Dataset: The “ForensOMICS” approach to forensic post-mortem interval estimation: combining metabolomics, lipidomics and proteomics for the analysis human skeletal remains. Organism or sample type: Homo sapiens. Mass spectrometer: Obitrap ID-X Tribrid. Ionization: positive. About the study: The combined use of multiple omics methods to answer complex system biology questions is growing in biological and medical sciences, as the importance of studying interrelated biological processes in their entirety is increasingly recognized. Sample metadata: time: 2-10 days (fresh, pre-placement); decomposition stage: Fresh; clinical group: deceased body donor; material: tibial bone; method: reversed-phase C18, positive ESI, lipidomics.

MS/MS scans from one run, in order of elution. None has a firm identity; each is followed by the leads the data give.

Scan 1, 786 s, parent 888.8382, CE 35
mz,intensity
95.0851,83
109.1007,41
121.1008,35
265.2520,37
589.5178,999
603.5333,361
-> Ion formula probably C57H110NO5+. The spectrum may be mixed.
Peaks: 95.0851 C7H11+ | 109.1007 C8H13+ | 589.5178 C38H69O4+ | 603.5333 C39H71O4+

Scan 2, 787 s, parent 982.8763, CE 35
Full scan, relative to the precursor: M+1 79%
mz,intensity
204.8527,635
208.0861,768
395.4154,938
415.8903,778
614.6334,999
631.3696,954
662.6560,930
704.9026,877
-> Ion formula probably C63H116NO6+.

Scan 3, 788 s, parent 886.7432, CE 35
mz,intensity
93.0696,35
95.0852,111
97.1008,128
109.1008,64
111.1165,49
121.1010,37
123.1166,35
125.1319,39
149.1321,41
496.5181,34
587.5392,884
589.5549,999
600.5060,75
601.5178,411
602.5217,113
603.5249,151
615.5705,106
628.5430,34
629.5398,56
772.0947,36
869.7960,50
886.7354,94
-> Ion formula probably C53H101NNaO7+. Another ion of the same compound would help confirm this. The spectrum may be mixed.
Peaks: 95.0852 C7H11+ | 97.1008 C7H13+ | 109.1008 C8H13+ | 111.1165 C8H15+ | 149.1321 C11H17+ | 587.5392 C39H71O3+ | 589.5549 C39H73O3+ | 601.5178 C39H69O4+ | 615.5705 C41H75O3+ | 886.7354 C53H101NNaO7+ precursor

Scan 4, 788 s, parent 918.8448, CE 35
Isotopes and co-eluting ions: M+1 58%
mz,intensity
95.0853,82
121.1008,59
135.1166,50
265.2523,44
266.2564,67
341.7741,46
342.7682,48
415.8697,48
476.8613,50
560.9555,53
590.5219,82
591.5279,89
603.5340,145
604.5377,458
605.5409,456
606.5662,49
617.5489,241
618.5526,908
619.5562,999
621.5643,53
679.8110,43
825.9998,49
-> Composition C58H112NO6+; not identified further.

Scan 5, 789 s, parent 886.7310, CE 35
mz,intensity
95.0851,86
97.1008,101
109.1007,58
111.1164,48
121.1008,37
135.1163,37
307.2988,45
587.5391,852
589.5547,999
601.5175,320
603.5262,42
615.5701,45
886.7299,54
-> Low-mass fragments fit 109.1007 C8H13+, 97.1008 C7H13+, 95.0851 C7H11+.

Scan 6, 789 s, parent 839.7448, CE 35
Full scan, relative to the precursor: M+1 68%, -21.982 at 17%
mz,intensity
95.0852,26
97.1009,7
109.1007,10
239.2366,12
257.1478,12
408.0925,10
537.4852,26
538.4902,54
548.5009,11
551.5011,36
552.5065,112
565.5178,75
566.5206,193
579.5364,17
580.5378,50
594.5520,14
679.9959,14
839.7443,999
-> Composition C53H100NaO5+; not identified further. Another ion of the same compound would help confirm this.

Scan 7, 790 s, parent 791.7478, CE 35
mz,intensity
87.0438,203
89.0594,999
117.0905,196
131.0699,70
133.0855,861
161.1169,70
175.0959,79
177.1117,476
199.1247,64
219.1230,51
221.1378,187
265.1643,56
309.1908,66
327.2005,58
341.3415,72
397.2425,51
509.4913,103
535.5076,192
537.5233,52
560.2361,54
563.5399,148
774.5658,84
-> Ion formula probably C51H99O5+. Another ion of the same compound would help confirm this. The spectrum may be mixed.
Peaks: 87.0438 C4H7O2+ | 117.0905 C6H13O2+ | 131.0699 C6H11O3+ | 161.1169 C8H17O3+ | 175.0959 C8H15O4+ | 341.3415 C22H45O2+ | 509.4913 C33H65O3+ | 535.5076 C35H67O3+ | 537.5233 C35H69O3+ | 563.5399 C37H71O3+

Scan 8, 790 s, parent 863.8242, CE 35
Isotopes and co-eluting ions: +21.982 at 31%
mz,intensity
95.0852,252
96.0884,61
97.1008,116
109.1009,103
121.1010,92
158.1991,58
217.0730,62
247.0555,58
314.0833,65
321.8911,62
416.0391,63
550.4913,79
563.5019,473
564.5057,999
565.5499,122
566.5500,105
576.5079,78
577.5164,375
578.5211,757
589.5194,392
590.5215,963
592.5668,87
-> Ion formula probably C55H108NO5+. What was isolated is the M+1 isotope of that ion.

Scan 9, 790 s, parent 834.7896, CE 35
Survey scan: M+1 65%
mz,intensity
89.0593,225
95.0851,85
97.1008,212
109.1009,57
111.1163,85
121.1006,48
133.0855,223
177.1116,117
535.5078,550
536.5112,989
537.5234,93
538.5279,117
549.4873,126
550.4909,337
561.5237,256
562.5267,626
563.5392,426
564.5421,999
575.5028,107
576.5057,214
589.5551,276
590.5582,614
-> Composition C53H104NO5+; not identified further.

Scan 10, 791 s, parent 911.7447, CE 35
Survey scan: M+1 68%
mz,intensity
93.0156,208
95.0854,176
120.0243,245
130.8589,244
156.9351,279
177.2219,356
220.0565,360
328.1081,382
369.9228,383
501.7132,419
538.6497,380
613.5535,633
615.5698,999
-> Composition C56H104KO6+; not identified further. Another ion of the same compound would help confirm this.

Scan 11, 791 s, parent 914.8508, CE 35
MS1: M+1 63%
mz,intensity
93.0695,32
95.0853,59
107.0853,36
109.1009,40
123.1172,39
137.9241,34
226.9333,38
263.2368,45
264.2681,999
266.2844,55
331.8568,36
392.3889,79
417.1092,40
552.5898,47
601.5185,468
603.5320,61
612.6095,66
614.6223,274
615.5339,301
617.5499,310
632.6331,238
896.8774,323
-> Ion formula probably C59H112NO5+. The call may need more than this one scan.
Peaks: 95.0853 C7H11+ | 109.1009 C8H13+ | 263.2368 C18H31O+ | 264.2681 C18H34N+ | 266.2844 C18H36N+ | 392.3889 C26H50NO+ | 601.5185 C39H69O4+ | 603.5320 C39H71O4+ | 614.6223 C42H80NO+ | 615.5339 C40H71O4+ | 617.5499 C40H73O4+ | 632.6331 C42H82NO2+

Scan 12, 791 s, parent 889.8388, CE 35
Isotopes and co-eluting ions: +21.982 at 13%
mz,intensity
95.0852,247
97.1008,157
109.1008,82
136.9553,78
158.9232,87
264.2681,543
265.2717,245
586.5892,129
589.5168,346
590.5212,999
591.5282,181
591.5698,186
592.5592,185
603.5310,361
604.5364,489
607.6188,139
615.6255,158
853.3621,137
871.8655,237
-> Ion formula probably C57H110NO5+. What was isolated is the M+1 isotope of that ion.

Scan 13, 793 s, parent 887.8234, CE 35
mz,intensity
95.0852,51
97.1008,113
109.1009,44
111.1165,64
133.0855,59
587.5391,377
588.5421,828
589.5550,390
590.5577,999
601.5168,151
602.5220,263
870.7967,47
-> Ion formula probably C57H108NO5+. What was isolated is the M+1 isotope of that ion.

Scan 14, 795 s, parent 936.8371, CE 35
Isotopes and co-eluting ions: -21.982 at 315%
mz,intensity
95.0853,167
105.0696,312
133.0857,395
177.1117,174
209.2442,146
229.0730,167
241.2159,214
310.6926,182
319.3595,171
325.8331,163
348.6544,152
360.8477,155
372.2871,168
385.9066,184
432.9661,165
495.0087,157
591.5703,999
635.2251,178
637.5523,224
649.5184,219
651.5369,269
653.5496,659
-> Low-mass fragments fit 105.0696 C8H9+, 95.0853 C7H11+.

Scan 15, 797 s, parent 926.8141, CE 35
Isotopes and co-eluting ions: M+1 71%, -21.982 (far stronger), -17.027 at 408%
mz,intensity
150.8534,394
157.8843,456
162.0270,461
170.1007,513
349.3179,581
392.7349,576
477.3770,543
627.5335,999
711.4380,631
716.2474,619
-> Composition C57H109NNaO6+; not identified further. Another ion of the same compound would help confirm this. Much of the strong signal is not assigned to this ion.

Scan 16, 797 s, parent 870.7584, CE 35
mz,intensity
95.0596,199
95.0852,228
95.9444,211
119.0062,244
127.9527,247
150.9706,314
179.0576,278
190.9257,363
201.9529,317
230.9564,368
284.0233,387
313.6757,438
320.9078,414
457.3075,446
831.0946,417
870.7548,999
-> Ion formula probably C56H101O6+. What was isolated is the M+1 isotope of that ion.

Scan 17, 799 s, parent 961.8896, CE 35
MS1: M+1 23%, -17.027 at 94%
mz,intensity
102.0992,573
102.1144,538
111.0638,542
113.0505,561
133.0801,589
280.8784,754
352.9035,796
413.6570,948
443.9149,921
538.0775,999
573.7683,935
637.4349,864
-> Ion formula probably C60H117N2O6+. Another ion of the same compound would help confirm this. Much of the strong signal is not assigned to this ion.

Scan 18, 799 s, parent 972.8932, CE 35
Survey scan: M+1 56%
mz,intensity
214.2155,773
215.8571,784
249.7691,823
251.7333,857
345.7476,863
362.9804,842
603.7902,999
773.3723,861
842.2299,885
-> Ion formula probably C62H118NO6+. Much of the strong signal is not assigned to this ion.

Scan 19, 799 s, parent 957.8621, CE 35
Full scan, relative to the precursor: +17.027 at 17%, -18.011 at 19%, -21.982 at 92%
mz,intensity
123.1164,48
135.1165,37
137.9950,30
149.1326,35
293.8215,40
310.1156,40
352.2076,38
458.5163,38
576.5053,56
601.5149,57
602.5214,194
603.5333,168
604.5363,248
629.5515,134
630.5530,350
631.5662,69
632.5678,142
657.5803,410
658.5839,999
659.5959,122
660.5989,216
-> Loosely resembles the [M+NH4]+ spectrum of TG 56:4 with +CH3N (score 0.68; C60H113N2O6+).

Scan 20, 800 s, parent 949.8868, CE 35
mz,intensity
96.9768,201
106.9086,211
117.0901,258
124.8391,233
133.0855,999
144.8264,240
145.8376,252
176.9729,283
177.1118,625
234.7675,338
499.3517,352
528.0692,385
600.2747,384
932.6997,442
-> Composition C59H117N2O6+; not identified further. Another ion of the same compound would help confirm this. The spectrum may be mixed.

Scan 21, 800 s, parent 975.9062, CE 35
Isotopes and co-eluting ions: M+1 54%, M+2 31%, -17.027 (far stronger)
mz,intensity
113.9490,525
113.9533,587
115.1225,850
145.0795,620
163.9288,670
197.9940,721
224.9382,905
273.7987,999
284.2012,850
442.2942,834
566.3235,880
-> Composition C61H119N2O6+; not identified further. Another ion of the same compound would help confirm this. Much of the strong signal is not assigned to this ion.

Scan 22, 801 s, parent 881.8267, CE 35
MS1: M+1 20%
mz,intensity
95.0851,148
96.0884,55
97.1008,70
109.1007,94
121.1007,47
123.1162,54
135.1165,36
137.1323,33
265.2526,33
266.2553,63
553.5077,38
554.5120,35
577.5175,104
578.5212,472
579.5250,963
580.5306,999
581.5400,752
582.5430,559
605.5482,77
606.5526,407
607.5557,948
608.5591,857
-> Ion formula probably C54H109N2O6+. Another ion of the same compound would help confirm this.
